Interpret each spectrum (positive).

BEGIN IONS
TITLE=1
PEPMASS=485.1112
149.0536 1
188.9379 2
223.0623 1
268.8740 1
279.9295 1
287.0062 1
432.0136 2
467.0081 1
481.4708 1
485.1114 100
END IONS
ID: Best ion formula, uncertain: C23H21F3N2NaO3S+. Another ion of the same compound would help confirm this. It comes off at 5.9 min.

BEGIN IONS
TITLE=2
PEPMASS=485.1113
167.0478 2
171.0782 2
225.0523 1
226.0409 2
241.0568 1
345.2596 1
352.9106 2
358.1666 1 C21H21F3N2+•
367.0716 1
485.1124 100 C23H21F3N2NaO3S+ precursor
END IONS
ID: Best ion formula, uncertain: C23H21F3N2NaO3S+. Another ion of the same compound would help confirm this. Confidence 0.80. It comes off at 6.0 min.

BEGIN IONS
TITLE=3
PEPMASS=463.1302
167.0520 15
209.0150 15
210.0081 18 C8H6N2O3S+•
223.0619 94
225.0396 81 C8H11F2O3S+
226.0430 21
227.0278 22
266.9869 19
299.0607 100
355.0664 44 C19H10F3N2O2+
END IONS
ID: Best ion formula, uncertain: C23H22F3N2O3S+. Confidence 0.61. It comes off at 6.0 min.

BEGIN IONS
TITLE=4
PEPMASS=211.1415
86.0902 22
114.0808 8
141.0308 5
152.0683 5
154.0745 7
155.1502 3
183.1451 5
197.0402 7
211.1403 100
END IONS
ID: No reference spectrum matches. Formula: undetermined. Mass differences fit CO to 183.1451, C3H9N to 152.0683. It comes off at 6.2 min.

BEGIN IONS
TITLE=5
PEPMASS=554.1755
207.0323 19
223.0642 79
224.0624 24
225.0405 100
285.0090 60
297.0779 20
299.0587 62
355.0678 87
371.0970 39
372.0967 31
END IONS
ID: Reads as siloxane background ion. This scan alone may not settle the call. Confidence 0.93. It comes off at 6.7 min.

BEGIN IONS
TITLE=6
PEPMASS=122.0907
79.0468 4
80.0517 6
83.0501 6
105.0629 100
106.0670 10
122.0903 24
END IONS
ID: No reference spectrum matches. Formula: undetermined. Mass differences fit NH3 to 105.0629. It comes off at 7.0 min.

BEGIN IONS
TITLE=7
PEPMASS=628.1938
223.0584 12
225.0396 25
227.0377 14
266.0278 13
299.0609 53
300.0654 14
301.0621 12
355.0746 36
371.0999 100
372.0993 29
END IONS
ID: Reads as siloxane background ion. This scan alone may not settle the call. Confidence 0.93. It comes off at 7.4 min.

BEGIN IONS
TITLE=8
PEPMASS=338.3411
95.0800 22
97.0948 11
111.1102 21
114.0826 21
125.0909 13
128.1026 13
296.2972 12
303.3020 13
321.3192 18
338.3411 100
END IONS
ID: Best ion formula, uncertain: C22H44NO+. It comes off at 7.8 min.

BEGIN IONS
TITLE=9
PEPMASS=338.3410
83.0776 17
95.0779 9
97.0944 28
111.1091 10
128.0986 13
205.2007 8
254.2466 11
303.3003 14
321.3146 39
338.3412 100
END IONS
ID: Best ion formula, uncertain: C22H44NO+. It comes off at 7.8 min.

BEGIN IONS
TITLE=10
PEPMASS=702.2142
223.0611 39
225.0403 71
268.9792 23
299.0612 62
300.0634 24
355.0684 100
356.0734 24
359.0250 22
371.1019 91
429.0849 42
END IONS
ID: Reads as siloxane background ion. Confidence 0.95. It comes off at 7.9 min.

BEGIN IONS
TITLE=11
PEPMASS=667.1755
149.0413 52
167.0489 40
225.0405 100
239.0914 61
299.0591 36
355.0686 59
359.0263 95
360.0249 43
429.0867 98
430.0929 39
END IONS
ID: Reads as siloxane background ion. Confidence 0.95. It comes off at 7.9 min.

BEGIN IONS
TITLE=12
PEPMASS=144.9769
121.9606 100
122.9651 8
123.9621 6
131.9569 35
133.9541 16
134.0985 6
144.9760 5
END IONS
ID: Reads as inorganic or metal-containing ion. Confidence 0.80. It comes off at 8.2 min.

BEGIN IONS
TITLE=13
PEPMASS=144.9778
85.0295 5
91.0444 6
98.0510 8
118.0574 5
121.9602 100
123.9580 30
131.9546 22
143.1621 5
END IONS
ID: Reads as inorganic or metal-containing ion. This scan alone may not settle the call. Confidence 0.60. It comes off at 8.2 min.

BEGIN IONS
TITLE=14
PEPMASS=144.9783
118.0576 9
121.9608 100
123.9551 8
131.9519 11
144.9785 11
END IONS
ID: Reads as inorganic or metal-containing ion. This scan alone may not settle the call. Confidence 0.58. It comes off at 8.2 min.

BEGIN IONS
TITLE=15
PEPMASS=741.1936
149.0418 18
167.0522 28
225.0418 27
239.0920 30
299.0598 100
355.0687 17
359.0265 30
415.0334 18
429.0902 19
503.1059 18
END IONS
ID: Reads as siloxane background ion. Confidence 0.95. It comes off at 8.4 min.

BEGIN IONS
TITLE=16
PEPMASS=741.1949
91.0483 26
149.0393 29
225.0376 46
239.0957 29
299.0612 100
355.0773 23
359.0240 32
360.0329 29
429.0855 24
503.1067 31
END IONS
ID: Reads as siloxane background ion. This scan alone may not settle the call. Confidence 0.93. It comes off at 8.4 min.

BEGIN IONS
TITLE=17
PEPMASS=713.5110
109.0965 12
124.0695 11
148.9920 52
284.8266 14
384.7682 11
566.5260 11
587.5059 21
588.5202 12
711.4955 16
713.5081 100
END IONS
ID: Best ion formula, uncertain: C40H74O8P+. This scan alone may not settle the call. It comes off at 8.5 min.

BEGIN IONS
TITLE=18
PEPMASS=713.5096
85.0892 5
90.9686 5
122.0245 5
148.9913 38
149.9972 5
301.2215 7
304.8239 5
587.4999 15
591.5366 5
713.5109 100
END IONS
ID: Best ion formula, uncertain: C40H74O8P+. This scan alone may not settle the call. It comes off at 8.5 min.

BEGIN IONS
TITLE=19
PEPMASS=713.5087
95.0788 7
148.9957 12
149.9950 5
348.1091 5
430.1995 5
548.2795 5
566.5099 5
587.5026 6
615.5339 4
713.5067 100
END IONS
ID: Best ion formula, uncertain: C40H74O8P+. This scan alone may not settle the call. It comes off at 8.5 min.

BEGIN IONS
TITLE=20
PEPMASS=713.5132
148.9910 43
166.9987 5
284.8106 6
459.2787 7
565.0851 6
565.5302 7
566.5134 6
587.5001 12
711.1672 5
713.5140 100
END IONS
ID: Best ion formula, uncertain: C40H74O8P+. This scan alone may not settle the call. It comes off at 8.6 min.

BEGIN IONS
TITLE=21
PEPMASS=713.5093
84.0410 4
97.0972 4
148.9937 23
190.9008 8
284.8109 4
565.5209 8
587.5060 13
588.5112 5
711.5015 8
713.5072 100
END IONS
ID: Best ion formula, uncertain: C40H74O8P+. This scan alone may not settle the call. It comes off at 8.6 min.

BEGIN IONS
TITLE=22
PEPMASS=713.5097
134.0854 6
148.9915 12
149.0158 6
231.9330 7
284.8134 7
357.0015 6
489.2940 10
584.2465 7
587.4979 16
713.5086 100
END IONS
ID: Best ion formula, uncertain: C40H74O8P+. It comes off at 8.6 min.

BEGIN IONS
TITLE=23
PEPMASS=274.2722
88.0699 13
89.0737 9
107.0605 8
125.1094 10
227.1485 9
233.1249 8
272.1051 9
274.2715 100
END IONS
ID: The ion is C16H36NO2+. This scan alone may not settle the call. It comes off at 8.6 min.

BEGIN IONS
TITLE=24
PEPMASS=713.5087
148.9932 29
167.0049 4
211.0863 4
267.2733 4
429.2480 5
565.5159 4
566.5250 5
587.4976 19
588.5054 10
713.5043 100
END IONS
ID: Best ion formula, uncertain: C40H74O8P+. It comes off at 8.7 min.

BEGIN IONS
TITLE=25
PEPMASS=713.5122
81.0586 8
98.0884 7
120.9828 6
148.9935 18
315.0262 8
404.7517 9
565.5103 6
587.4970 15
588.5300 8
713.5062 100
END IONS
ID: Best ion formula, uncertain: C40H74O8P+. It comes off at 8.7 min.

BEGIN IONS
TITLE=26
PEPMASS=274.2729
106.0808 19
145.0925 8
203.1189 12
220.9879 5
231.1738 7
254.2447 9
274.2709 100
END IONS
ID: Best ion formula, uncertain: C16H36NO2+. This scan alone may not settle the call. It comes off at 8.7 min.

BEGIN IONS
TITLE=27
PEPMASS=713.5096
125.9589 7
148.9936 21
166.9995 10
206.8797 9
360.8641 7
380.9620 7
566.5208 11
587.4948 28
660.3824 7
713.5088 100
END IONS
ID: Best ion formula, uncertain: C40H74O8P+. It comes off at 8.7 min.

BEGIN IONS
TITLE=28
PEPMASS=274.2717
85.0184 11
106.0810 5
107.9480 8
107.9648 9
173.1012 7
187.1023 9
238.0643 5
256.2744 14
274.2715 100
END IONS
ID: Best ion formula, uncertain: C16H36NO2+. This scan alone may not settle the call. It comes off at 8.7 min.

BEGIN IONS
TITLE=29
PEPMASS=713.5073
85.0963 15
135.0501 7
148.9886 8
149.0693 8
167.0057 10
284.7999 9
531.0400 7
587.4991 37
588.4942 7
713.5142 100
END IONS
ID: Best ion formula, uncertain: C40H74O8P+. This scan alone may not settle the call. It comes off at 8.7 min.

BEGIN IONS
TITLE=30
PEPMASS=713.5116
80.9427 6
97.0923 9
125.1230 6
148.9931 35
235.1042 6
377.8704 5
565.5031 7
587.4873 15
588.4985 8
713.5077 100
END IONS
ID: Best ion formula, uncertain: C40H74O8P+. This scan alone may not settle the call. It comes off at 8.8 min.

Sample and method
Study organism: Homo sapiens
Instrument: maXis
Material: culture supernatant
Medium: tryptic soy broth
Method: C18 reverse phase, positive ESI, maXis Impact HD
Strain: Helicobacter pullorum MIT 98-5489
Setting: aerobic
Extract: SPE, 100% methanol elution
Project: HMP cultures full set
